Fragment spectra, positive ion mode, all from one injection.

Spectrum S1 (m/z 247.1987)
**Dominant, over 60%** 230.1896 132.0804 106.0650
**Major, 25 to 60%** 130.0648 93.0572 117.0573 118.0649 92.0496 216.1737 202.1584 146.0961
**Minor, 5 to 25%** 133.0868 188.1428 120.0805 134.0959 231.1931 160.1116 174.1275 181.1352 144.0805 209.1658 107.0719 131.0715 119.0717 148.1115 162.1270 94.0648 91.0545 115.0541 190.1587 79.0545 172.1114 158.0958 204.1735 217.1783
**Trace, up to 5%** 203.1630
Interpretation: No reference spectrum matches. Formula: undetermined. It comes off at 8.3 min.

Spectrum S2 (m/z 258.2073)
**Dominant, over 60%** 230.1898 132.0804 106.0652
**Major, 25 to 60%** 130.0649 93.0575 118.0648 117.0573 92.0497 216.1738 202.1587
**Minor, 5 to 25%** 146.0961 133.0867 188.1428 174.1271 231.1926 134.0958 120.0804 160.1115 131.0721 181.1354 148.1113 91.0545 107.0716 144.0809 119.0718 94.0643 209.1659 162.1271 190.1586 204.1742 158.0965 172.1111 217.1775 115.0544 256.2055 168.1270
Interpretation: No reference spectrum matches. Formula: undetermined. It comes off at 8.3 min.

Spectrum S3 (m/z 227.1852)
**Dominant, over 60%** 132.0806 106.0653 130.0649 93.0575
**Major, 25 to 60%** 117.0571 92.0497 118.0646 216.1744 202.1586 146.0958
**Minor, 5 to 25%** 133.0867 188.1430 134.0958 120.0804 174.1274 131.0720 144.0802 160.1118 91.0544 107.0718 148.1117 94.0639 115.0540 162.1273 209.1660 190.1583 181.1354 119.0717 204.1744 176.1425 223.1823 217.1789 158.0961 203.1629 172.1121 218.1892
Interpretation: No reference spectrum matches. Formula: undetermined. It comes off at 8.3 min.

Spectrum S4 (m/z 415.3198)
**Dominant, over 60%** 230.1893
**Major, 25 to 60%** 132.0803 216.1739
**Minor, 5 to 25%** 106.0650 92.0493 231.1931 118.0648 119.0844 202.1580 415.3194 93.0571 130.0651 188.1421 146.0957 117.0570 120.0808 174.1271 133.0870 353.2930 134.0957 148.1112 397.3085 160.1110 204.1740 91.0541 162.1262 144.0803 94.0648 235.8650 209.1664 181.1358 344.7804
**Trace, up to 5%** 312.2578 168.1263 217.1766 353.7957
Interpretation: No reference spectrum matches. Formula: undetermined. Small ions: 118.0648 C8H8N+, 106.0650 C7H8N+, 94.0648 C6H8N+, 92.0493 C6H6N+, 91.0541 C7H7+. It comes off at 8.3 min.

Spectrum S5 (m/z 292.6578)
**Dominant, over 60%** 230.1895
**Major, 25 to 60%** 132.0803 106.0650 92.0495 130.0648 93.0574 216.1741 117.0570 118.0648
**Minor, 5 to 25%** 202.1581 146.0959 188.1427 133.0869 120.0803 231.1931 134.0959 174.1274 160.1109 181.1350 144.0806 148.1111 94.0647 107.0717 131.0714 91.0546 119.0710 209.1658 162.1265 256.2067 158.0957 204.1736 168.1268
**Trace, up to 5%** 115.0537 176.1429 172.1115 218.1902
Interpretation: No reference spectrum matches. Formula: undetermined. Small ions: 92.0495 C6H6N+, 91.0546 C7H7+. It comes off at 8.4 min.

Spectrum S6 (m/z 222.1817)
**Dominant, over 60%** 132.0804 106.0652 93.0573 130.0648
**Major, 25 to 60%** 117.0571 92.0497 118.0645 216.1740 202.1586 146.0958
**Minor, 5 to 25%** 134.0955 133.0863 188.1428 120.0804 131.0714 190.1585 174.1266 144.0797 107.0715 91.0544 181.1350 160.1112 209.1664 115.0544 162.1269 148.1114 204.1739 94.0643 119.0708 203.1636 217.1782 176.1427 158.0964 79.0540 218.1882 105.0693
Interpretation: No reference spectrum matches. Formula: undetermined. Small ions: 119.0708 C5H11O3+. It comes off at 8.4 min.

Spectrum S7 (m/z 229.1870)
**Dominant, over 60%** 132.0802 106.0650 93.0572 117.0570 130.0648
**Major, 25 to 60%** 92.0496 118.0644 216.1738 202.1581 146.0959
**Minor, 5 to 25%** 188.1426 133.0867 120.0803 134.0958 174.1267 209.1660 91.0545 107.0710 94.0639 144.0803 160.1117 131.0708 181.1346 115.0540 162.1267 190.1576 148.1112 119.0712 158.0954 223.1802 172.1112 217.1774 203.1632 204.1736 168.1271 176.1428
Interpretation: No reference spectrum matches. Formula: undetermined. It comes off at 8.5 min.

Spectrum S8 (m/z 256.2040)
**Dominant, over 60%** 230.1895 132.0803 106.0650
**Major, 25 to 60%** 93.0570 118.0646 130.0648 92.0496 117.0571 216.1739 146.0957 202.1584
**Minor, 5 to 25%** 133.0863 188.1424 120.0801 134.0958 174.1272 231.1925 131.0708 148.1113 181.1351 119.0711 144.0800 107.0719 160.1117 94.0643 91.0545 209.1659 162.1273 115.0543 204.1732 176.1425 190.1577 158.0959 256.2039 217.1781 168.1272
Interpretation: Ion formula probably C16H27NNa+. Another ion of the same compound would help confirm this. It comes off at 8.5 min.

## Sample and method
Sample origin: Lamellodysidea (sponge)
Material: frozen sponge tissue
Extract: dichloromethane-methanol (1:1)
Setting: Solomon Islands
Method: C18 reversed phase, positive ESI, Bruker ImpactII Qq-TOF
Title: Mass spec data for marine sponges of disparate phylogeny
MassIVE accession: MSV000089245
